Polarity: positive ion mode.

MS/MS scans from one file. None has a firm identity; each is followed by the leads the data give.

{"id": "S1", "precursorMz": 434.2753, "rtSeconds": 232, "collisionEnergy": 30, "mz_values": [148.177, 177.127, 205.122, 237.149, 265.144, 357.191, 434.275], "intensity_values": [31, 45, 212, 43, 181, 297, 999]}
Tentative formulas, best first: C21H40NO8+ (score 0.16, explains 70%).

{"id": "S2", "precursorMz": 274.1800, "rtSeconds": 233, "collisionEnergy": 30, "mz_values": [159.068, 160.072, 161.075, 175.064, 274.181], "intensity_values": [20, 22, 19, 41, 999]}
Likely formula C17H23NO2 ([M+H]+, ion C17H24NO2+). Likely class: Quinolines and derivatives. (p = 0.74).
Chance of each structure for C17H23NO2 [M+H]+: 2-n-octyl-4-hydroxyquinoline N-oxide, CCCCCCCCc1cc(O)c2ccccc2[n+]1[O-], p=0.25; 2-heptyl-1-methoxy-4(1H)-quinolinone, CCCCCCCc1cc(=O)c2ccccc2n1OC, p=0.07; 1-hydroxy-2-octylquinolin-4-one, CCCCCCCCc1cc(=O)c2ccccc2n1O, p=0.05; not listed, p=0.63
Peak assignments: 274.181 = precursor; 175.064 = C10H9NO2+•; 159.068 = C10H9NO+•

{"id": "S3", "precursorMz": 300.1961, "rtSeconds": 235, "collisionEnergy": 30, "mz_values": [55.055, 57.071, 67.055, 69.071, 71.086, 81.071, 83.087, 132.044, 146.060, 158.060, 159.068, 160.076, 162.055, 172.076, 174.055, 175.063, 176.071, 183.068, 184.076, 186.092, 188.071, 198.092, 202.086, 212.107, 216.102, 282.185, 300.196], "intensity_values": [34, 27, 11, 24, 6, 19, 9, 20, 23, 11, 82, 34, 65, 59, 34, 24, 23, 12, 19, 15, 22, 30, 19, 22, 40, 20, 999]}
Likely formula C19H25NO2 ([M+H]+, ion C19H26NO2+). Likely class: Quinolines and derivatives. (p = 0.90).
Chance of each structure for C19H25NO2 [M+H]+: 1-hydroxy-3-methyl-2-[(E)-non-2-enyl]quinolin-4-one, CCCCCCC=CCc1c(C)c(=O)c2ccccc2n1O, p=0.15; CCCCCCCCC=Cc1cc(=O)c2ccccc2n1O (in silico), p=0.07; not listed, p=0.78
Peak assignments: 300.196 = precursor; 282.185 = C19H24NO+ (loss of H2O); 216.102 = C13H14NO2+ (loss of C6H12); 212.107 = C14H14NO+ (loss of C5H12O); 202.086 = C12H12NO2+ (loss of C7H14); 198.092 = C13H12NO+; 188.071 = C11H10NO2+; 186.092 = C12H12NO+; 184.076 = C12H10NO+; 183.068 = C12H9NO+•; 176.071 = C10H10NO2+; 175.063 = C10H9NO2+•; 174.055 = C10H8NO2+; 172.076 = C11H10NO+; 162.055 = C9H8NO2+; 160.076 = C10H10NO+; 159.068 = C10H9NO+•; 158.060 = C10H8NO+; 146.060 = C9H8NO+; 132.044 = C8H6NO+; 81.071 = C6H9+; 71.086 = C5H11+; 69.071 = C5H9+; 67.055 = C5H7+; 57.071 = C4H9+; 55.055 = C4H7+
